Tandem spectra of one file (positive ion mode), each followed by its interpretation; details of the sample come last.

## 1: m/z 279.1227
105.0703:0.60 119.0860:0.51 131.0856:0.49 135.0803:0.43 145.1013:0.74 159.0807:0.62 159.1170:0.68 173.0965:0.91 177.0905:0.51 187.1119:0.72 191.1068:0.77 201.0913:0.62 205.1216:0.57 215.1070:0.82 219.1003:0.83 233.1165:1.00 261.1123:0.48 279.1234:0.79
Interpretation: Composition C15H19O5+; not identified further. Confidence 1.00. RT = 286 s.
Peak formulas, by exact mass: m/z 279.1234 C15H19O5+ precursor | m/z 261.1123 C15H17O4+ | m/z 215.1070 C14H15O2+ | m/z 201.0913 C13H13O2+ | m/z 191.1068 C12H15O2+ | m/z 187.1119 C13H15O+ | m/z 177.0905 C11H13O2+ | m/z 173.0965 C12H13O+ | m/z 159.1170 C12H15+ | m/z 159.0807 C11H11O+ | m/z 145.1013 C11H13+ | m/z 135.0803 C9H11O+ | m/z 131.0856 C10H11+ | m/z 119.0860 C9H11+ | m/z 105.0703 C8H9+

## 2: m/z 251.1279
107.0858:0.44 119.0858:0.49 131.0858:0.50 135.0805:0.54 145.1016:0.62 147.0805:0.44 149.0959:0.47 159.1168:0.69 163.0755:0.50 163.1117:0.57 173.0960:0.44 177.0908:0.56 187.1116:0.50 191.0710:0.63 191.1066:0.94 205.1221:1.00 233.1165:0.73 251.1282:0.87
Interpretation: Likely formula C14H18O4 ([M+H]+, ion C14H19O4+). Confidence 0.88. RT = 326 s.
Peak formulas, by exact mass: m/z 251.1282 C14H19O4+ precursor | m/z 205.1221 C13H17O2+ | m/z 191.1066 C12H15O2+ | m/z 191.0710 C11H11O3+ | m/z 187.1116 C13H15O+ | m/z 177.0908 C11H13O2+ | m/z 173.0960 C12H13O+ | m/z 163.1117 C11H15O+ | m/z 163.0755 C10H11O2+ | m/z 159.1168 C12H15+ | m/z 149.0959 C10H13O+ | m/z 147.0805 C10H11O+ | m/z 145.1016 C11H13+ | m/z 135.0805 C9H11O+ | m/z 131.0858 C10H11+ | m/z 119.0858 C9H11+ | m/z 107.0858 C8H11+

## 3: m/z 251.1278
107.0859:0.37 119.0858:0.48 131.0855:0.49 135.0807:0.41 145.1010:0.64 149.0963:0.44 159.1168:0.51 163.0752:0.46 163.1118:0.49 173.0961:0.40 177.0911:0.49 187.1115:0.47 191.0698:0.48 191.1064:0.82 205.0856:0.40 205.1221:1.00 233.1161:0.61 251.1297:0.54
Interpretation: Likely formula C14H18O4 ([M+H]+, ion C14H19O4+). Confidence 0.81. RT = 277 s.
Peak formulas, by exact mass: m/z 251.1297 C14H19O4+ precursor | m/z 205.1221 C13H17O2+ | m/z 205.0856 C12H13O3+ | m/z 191.1064 C12H15O2+ | m/z 187.1115 C13H15O+ | m/z 177.0911 C11H13O2+ | m/z 173.0961 C12H13O+ | m/z 163.1118 C11H15O+ | m/z 163.0752 C10H11O2+ | m/z 159.1168 C12H15+ | m/z 149.0963 C10H13O+ | m/z 145.1010 C11H13+ | m/z 135.0807 C9H11O+ | m/z 131.0855 C10H11+ | m/z 119.0858 C9H11+ | m/z 107.0859 C8H11+

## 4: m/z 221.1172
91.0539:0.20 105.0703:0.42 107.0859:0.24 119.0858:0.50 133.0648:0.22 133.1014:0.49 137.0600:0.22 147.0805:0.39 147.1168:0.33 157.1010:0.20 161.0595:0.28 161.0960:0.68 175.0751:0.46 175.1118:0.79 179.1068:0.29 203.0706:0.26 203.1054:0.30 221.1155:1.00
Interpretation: Mass differences fit CH2O2 to 175.1118, C2H6O to 175.0751, C2H4O2 to 161.0960, C2H2O3 to 147.1168. By mass alone: 147.1168 C11H15+, 147.0805 C10H11O+, 137.0600 C8H9O2+, 133.1014 C10H13+, 133.0648 C9H9O+, 119.0858 C9H11+, 107.0859 C8H11+, 105.0703 C8H9+. Formula: undetermined. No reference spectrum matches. RT = 266 s

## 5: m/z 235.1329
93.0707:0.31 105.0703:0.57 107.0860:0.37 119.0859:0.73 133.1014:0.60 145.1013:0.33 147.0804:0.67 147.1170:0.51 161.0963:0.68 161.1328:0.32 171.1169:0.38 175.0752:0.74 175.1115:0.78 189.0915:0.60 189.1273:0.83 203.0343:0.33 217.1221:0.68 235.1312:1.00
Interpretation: Mass differences fit H2O to 217.1221, CH2O2 to 189.1273, C2H6O to 189.0915, C2H4O2 to 175.1115. By mass alone: 171.1169 C13H15+, 161.1328 C12H17+, 161.0963 C11H13O+, 147.1170 C11H15+, 147.0804 C10H11O+, 145.1013 C11H13+, 133.1014 C10H13+, 119.0859 C9H11+, 107.0860 C8H11+, 105.0703 C8H9+. Formula: undetermined. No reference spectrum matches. RT = 291 s

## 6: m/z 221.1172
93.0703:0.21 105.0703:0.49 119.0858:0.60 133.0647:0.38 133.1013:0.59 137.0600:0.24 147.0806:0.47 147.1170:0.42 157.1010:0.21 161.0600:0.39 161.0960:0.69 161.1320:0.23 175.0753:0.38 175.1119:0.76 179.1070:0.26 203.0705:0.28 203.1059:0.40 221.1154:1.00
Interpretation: Mass differences fit CH2O2 to 175.1119, C2H6O to 175.0753, C2H4O2 to 161.0960, C2H2O3 to 147.1170. By mass alone: 147.1170 C11H15+, 147.0806 C10H11O+, 133.1013 C10H13+, 133.0647 C9H9O+, 119.0858 C9H11+, 105.0703 C8H9+, 93.0703 C7H9+. Formula: undetermined. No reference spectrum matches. RT = 315 s

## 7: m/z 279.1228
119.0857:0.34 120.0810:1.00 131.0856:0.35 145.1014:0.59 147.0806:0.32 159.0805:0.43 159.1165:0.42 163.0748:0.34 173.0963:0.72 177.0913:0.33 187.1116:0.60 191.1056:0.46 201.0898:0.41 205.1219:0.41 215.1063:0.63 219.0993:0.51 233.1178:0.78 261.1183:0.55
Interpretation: Mass differences fit CH2O2 to 233.1178, CH2O2 + H2O to 215.1063, C2H2O3 to 205.1219, C5H8O4 to 147.0806. By mass alone: 159.0805 C11H11O+, 147.0806 C10H11O+, 145.1014 C11H13+, 131.0856 C10H11+, 120.0810 C8H10N+, 119.0857 C9H11+. Formula: undetermined. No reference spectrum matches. RT = 242 s

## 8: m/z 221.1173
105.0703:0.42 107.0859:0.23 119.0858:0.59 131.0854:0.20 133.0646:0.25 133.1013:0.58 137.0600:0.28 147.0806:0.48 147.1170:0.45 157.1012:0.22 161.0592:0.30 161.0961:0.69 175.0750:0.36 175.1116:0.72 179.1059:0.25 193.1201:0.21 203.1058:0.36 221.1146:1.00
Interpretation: Mass differences fit CH2O2 to 175.1116, C2H6O to 175.0750, C2H4O2 to 161.0961, C2H2O3 to 147.1170. By mass alone: 161.0961 C11H13O+, 157.1012 C12H13+, 147.1170 C11H15+, 147.0806 C10H11O+, 137.0600 C8H9O2+, 133.1013 C10H13+, 131.0854 C10H11+, 119.0858 C9H11+, 107.0859 C8H11+, 105.0703 C8H9+. Formula: undetermined. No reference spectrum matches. RT = 280 s

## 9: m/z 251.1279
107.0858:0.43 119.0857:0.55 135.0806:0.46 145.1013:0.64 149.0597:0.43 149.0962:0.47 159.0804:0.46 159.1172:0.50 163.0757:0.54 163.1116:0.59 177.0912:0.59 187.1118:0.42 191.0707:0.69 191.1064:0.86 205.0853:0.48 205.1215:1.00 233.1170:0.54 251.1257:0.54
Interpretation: Mass differences fit H2O to 233.1170, C2H4O2 to 191.1064, CH2O2 + H2O to 187.1118, C5H8O4 to 119.0857. By mass alone: 159.1172 C12H15+, 149.0962 C10H13O+, 145.1013 C11H13+, 135.0806 C9H11O+, 119.0857 C9H11+, 107.0858 C8H11+. Formula: undetermined. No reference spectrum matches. RT = 285 s

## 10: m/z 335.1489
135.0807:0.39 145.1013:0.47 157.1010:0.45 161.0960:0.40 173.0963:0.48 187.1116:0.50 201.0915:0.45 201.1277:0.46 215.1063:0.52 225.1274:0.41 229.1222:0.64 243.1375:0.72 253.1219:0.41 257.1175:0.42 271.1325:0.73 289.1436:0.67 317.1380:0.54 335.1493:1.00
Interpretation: Likely formula C18H22O6 ([M+H]+, ion C18H23O6+). Confidence 0.84. RT = 289 s.
Peak formulas, by exact mass: m/z 335.1493 C18H23O6+ precursor | m/z 289.1436 C17H21O4+ | m/z 257.1175 C16H17O3+ | m/z 229.1222 C15H17O2+ | m/z 225.1274 C16H17O+ | m/z 201.1277 C14H17O+ | m/z 201.0915 C13H13O2+ | m/z 187.1116 C13H15O+ | m/z 173.0963 C12H13O+ | m/z 161.0960 C11H13O+ | m/z 157.1010 C12H13+ | m/z 145.1013 C11H13+ | m/z 135.0807 C9H11O+

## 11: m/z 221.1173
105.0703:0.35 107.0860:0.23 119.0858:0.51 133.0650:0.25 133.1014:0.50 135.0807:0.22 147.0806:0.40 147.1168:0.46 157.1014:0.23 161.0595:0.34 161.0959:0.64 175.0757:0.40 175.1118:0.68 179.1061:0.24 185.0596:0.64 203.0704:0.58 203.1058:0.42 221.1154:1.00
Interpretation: Mass differences fit CH2O2 to 175.1118, C2H6O to 175.0757, C2H4O2 to 161.0959, C2H2O3 to 147.1168. By mass alone: 157.1014 C12H13+, 147.1168 C11H15+, 147.0806 C10H11O+, 135.0807 C9H11O+, 133.1014 C10H13+, 119.0858 C9H11+, 107.0860 C8H11+, 105.0703 C8H9+. Formula: undetermined. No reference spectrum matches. RT = 285 s

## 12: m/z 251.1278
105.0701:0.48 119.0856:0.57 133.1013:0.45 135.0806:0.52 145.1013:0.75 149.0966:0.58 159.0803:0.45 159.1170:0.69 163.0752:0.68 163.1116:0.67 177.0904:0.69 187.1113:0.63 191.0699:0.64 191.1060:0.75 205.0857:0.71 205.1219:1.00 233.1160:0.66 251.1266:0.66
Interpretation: Mass differences fit CH2O2 to 205.1219, C2H6O to 205.0857, C2H4O2 to 191.1060, CH2O2 + H2O to 187.1113. By mass alone: 159.1170 C12H15+, 149.0966 C10H13O+, 145.1013 C11H13+, 135.0806 C9H11O+, 133.1013 C10H13+, 119.0856 C9H11+, 105.0701 C8H9+. Formula: undetermined. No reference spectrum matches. RT = 250 s

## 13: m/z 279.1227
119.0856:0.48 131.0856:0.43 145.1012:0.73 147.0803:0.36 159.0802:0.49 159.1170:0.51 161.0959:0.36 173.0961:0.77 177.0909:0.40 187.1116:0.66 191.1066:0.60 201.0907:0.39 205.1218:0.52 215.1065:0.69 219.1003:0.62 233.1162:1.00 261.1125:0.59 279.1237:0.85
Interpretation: Composition C15H19O5+; not identified further. Confidence 1.00. RT = 274 s.
Peak formulas, by exact mass: m/z 279.1237 C15H19O5+ precursor | m/z 261.1125 C15H17O4+ | m/z 215.1065 C14H15O2+ | m/z 201.0907 C13H13O2+ | m/z 191.1066 C12H15O2+ | m/z 187.1116 C13H15O+ | m/z 177.0909 C11H13O2+ | m/z 173.0961 C12H13O+ | m/z 161.0959 C11H13O+ | m/z 159.1170 C12H15+ | m/z 159.0802 C11H11O+ | m/z 147.0803 C10H11O+ | m/z 145.1012 C11H13+ | m/z 131.0856 C10H11+ | m/z 119.0856 C9H11+

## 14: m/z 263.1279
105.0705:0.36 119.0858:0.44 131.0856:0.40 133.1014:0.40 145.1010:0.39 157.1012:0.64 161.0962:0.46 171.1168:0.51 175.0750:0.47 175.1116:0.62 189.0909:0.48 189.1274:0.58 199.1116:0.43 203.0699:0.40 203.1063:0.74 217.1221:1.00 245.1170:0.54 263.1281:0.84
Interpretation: Mass differences fit H2O to 245.1170, CH2O2 to 217.1221, C2H4O2 to 203.1063, C2H2O3 to 189.1274. By mass alone: 161.0962 C11H13O+, 157.1012 C12H13+, 133.1014 C10H13+, 131.0856 C10H11+, 119.0858 C9H11+, 105.0705 C8H9+. Formula: undetermined. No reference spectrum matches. RT = 295 s

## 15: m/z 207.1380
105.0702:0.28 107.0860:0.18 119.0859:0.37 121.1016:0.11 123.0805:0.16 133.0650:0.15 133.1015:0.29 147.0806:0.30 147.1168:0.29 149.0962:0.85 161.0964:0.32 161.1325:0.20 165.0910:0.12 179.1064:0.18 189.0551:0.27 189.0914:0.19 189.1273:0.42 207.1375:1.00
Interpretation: Likely formula C13H18O2 ([M+H]+, ion C13H19O2+). Confidence 0.77. RT = 302 s.
Peak formulas, by exact mass: m/z 207.1375 C13H19O2+ precursor | m/z 189.1273 C13H17O+ | m/z 179.1064 C11H15O2+ | m/z 165.0910 C10H13O2+ | m/z 161.1325 C12H17+ | m/z 161.0964 C11H13O+ | m/z 149.0962 C10H13O+ | m/z 147.1168 C11H15+ | m/z 147.0806 C10H11O+ | m/z 133.1015 C10H13+ | m/z 133.0650 C9H9O+ | m/z 123.0805 C8H11O+ | m/z 121.1016 C9H13+ | m/z 119.0859 C9H11+ | m/z 107.0860 C8H11+ | m/z 105.0702 C8H9+
Structure candidates for C13H18O2 [M+H]+, most likely first: 4-Oxo-b-ionone, CC(=O)C=CC1=C(C)C(=O)CCC1(C)C 0.07 | CC1=CCC2(O1)C(C)=CC(=O)CC2(C)C 0.06 | 3,5,5-trimethyl-4-[(E)-3-oxobut-1-enyl]cyclohex-3-en-1-one, CC(=O)C=CC1=C(C)CC(=O)CC1(C)C 0.05 | none of these 0.82

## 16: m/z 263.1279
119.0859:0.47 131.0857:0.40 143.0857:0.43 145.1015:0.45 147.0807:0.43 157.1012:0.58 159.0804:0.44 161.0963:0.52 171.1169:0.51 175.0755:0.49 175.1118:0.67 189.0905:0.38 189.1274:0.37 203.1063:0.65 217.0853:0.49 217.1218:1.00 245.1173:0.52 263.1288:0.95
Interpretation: Composition C15H19O4+; not identified further. Confidence 1.00. RT = 276 s.
Peak formulas, by exact mass: m/z 263.1288 C15H19O4+ precursor | m/z 245.1173 C15H17O3+ | m/z 203.1063 C13H15O2+ | m/z 189.1274 C13H17O+ | m/z 175.1118 C12H15O+ | m/z 175.0755 C11H11O2+ | m/z 171.1169 C13H15+ | m/z 161.0963 C11H13O+ | m/z 159.0804 C11H11O+ | m/z 157.1012 C12H13+ | m/z 147.0807 C10H11O+ | m/z 145.1015 C11H13+ | m/z 143.0857 C11H11+ | m/z 131.0857 C10H11+ | m/z 119.0859 C9H11+

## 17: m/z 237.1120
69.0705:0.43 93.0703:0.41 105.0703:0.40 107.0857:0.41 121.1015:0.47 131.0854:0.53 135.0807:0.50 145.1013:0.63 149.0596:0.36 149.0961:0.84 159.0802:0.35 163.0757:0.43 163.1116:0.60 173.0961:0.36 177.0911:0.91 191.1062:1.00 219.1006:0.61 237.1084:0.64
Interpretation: Mass differences fit CH2O2 to 191.1062, C2H4O2 to 177.0911, C2H2O3 to 163.1116, C5H8O4 to 105.0703. By mass alone: 173.0961 C12H13O+, 149.0961 C10H13O+, 145.1013 C11H13+, 135.0807 C9H11O+, 131.0854 C10H11+, 121.1015 C9H13+, 107.0857 C8H11+, 105.0703 C8H9+, 93.0703 C7H9+, 69.0705 C5H9+. Formula: undetermined. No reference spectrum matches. RT = 263 s

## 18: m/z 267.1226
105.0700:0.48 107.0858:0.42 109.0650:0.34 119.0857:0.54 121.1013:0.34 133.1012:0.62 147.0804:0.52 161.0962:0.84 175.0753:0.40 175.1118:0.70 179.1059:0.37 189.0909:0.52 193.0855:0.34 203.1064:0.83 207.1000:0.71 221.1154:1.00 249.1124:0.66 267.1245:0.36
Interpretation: Likely formula C14H18O5 ([M+H]+, ion C14H19O5+). Confidence 0.84. RT = 262 s.
Peak formulas, by exact mass: m/z 267.1245 C14H19O5+ precursor | m/z 249.1124 C14H17O4+ | m/z 203.1064 C13H15O2+ | m/z 193.0855 C11H13O3+ | m/z 189.0909 C12H13O2+ | m/z 175.1118 C12H15O+ | m/z 175.0753 C11H11O2+ | m/z 161.0962 C11H13O+ | m/z 147.0804 C10H11O+ | m/z 133.1012 C10H13+ | m/z 121.1013 C9H13+ | m/z 119.0857 C9H11+ | m/z 109.0650 C7H9O+ | m/z 107.0858 C8H11+ | m/z 105.0700 C8H9+
Structure candidates for C14H18O5 [M+H]+, most likely first: CC1C(=O)OC2C(=O)C3(CCC(=O)O3)C(C)CCC12 0.16 | CC12CCC3OC3(C)C(=O)CC3CC(=O)OC3C1O2 (in silico) 0.05 | none of these 0.79

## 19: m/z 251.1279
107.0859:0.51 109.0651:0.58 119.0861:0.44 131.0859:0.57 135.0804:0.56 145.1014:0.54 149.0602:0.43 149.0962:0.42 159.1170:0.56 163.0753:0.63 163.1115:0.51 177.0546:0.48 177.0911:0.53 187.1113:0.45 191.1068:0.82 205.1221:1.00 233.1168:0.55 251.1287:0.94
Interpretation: Likely formula C14H18O4 ([M+H]+, ion C14H19O4+). Confidence 0.86. RT = 320 s.
Peak formulas, by exact mass: m/z 251.1287 C14H19O4+ precursor | m/z 205.1221 C13H17O2+ | m/z 191.1068 C12H15O2+ | m/z 187.1113 C13H15O+ | m/z 177.0911 C11H13O2+ | m/z 177.0546 C10H9O3+ | m/z 163.1115 C11H15O+ | m/z 163.0753 C10H11O2+ | m/z 159.1170 C12H15+ | m/z 149.0962 C10H13O+ | m/z 149.0602 C9H9O2+ | m/z 145.1014 C11H13+ | m/z 135.0804 C9H11O+ | m/z 131.0859 C10H11+ | m/z 119.0861 C9H11+ | m/z 109.0651 C7H9O+ | m/z 107.0859 C8H11+

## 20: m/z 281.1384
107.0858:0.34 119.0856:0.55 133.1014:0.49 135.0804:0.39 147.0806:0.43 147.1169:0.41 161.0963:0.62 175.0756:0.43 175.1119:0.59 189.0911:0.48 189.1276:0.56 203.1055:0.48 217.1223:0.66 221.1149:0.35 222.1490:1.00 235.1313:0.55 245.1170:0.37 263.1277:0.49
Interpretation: Likely formula C15H20O5 ([M+H]+, ion C15H21O5+). Confidence 0.91. RT = 281 s.
Peak formulas, by exact mass: m/z 263.1277 C15H19O4+ | m/z 245.1170 C15H17O3+ | m/z 217.1223 C14H17O2+ | m/z 189.1276 C13H17O+ | m/z 189.0911 C12H13O2+ | m/z 175.1119 C12H15O+ | m/z 175.0756 C11H11O2+ | m/z 161.0963 C11H13O+ | m/z 147.1169 C11H15+ | m/z 147.0806 C10H11O+ | m/z 135.0804 C9H11O+ | m/z 133.1014 C10H13+ | m/z 119.0856 C9H11+ | m/z 107.0858 C8H11+

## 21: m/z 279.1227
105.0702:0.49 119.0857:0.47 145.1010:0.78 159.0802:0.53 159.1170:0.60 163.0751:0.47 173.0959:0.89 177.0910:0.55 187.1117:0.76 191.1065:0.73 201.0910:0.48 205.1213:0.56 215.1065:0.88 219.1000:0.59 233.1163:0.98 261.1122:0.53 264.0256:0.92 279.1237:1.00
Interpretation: Composition C15H19O5+; not identified further. Confidence 1.00. RT = 247 s.
Peak formulas, by exact mass: m/z 279.1237 C15H19O5+ precursor | m/z 261.1122 C15H17O4+ | m/z 215.1065 C14H15O2+ | m/z 201.0910 C13H13O2+ | m/z 191.1065 C12H15O2+ | m/z 187.1117 C13H15O+ | m/z 177.0910 C11H13O2+ | m/z 173.0959 C12H13O+ | m/z 163.0751 C10H11O2+ | m/z 159.1170 C12H15+ | m/z 159.0802 C11H11O+ | m/z 145.1010 C11H13+ | m/z 119.0857 C9H11+ | m/z 105.0702 C8H9+

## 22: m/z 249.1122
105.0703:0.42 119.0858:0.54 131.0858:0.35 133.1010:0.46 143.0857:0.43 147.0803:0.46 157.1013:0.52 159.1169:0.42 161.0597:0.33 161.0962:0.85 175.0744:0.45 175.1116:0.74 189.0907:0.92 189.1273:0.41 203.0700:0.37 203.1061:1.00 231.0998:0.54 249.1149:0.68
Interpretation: Mass differences fit C2H6O to 203.0700, C2H4O2 to 189.0907, C2H2O3 to 175.1116. By mass alone: 161.0962 C11H13O+, 159.1169 C12H15+, 157.1013 C12H13+, 143.0857 C11H11+, 131.0858 C10H11+, 119.0858 C9H11+, 105.0703 C8H9+. Formula: undetermined. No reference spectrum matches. RT = 242 s

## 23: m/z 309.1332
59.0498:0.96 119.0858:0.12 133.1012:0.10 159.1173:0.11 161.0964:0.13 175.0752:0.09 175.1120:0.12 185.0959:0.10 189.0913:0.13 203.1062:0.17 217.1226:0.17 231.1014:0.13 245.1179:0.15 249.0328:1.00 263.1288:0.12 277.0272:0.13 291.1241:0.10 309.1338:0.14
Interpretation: Likely formula C16H20O6 ([M+H]+, ion C16H21O6+). Confidence 0.92. RT = 283 s.
Peak formulas, by exact mass: m/z 309.1338 C16H21O6+ precursor | m/z 291.1241 C16H19O5+ | m/z 263.1288 C15H19O4+ | m/z 245.1179 C15H17O3+ | m/z 231.1014 C14H15O3+ | m/z 217.1226 C14H17O2+ | m/z 189.0913 C12H13O2+ | m/z 185.0959 C13H13O+ | m/z 175.1120 C12H15O+ | m/z 175.0752 C11H11O2+ | m/z 161.0964 C11H13O+ | m/z 159.1173 C12H15+ | m/z 133.1012 C10H13+ | m/z 119.0858 C9H11+ | m/z 59.0498 C3H7O+

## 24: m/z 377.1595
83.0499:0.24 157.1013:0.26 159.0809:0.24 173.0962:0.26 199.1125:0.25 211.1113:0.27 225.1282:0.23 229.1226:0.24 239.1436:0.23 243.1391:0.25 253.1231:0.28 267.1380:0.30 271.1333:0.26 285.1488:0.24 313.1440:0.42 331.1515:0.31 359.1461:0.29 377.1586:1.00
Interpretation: Likely formula C20H24O7 ([M+H]+, ion C20H25O7+). Confidence 0.84. RT = 318 s.
Peak formulas, by exact mass: m/z 377.1586 C20H25O7+ precursor | m/z 313.1440 C19H21O4+ | m/z 285.1488 C18H21O3+ | m/z 271.1333 C17H19O3+ | m/z 267.1380 C18H19O2+ | m/z 253.1231 C17H17O2+ | m/z 243.1391 C16H19O2+ | m/z 239.1436 C17H19O+ | m/z 229.1226 C15H17O2+ | m/z 225.1282 C16H17O+ | m/z 199.1125 C14H15O+ | m/z 173.0962 C12H13O+ | m/z 159.0809 C11H11O+ | m/z 157.1013 C12H13+ | m/z 83.0499 C5H7O+
Structure candidates for C20H24O7 [M+H]+, most likely first: Shinjudilactone, CC1=CC(=O)C(O)C2(C)C1CC1OC(=O)CC3C(C)C4(O)C(=O)OCC13C42 0.06 | CC1C(=O)OC2CC34C5CC(C(C)(C)C)C36CC(=O)OC6OC4(C(=O)O5)C21 0.06 | CC1CC23OC(=O)C4C5(O)OC(C)(CC5C)C(=O)C5=CC2C(O)C1(C)OC543 0.05 | none of these 0.83

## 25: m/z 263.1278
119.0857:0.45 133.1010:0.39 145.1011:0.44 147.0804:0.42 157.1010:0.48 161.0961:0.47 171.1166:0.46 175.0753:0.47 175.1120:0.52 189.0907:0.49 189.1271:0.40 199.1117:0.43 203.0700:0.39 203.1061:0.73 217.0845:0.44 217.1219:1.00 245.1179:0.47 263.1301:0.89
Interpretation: Composition C15H19O4+; not identified further. Confidence 1.00. RT = 246 s.
Peak formulas, by exact mass: m/z 263.1301 C15H19O4+ precursor | m/z 245.1179 C15H17O3+ | m/z 203.0700 C12H11O3+ | m/z 199.1117 C14H15O+ | m/z 189.1271 C13H17O+ | m/z 189.0907 C12H13O2+ | m/z 175.1120 C12H15O+ | m/z 175.0753 C11H11O2+ | m/z 171.1166 C13H15+ | m/z 161.0961 C11H13O+ | m/z 157.1010 C12H13+ | m/z 147.0804 C10H11O+ | m/z 145.1011 C11H13+ | m/z 133.1010 C10H13+ | m/z 119.0857 C9H11+

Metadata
Source given for the study: environmental samples
Mass spectrometer: Q Exactive HF
Preparation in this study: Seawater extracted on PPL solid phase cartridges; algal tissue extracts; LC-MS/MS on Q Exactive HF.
Material: seawater dissolved organic matter
Extract: PPL solid phase extraction
Water position: Mid_water
Setting: kelp forest site 2
Project: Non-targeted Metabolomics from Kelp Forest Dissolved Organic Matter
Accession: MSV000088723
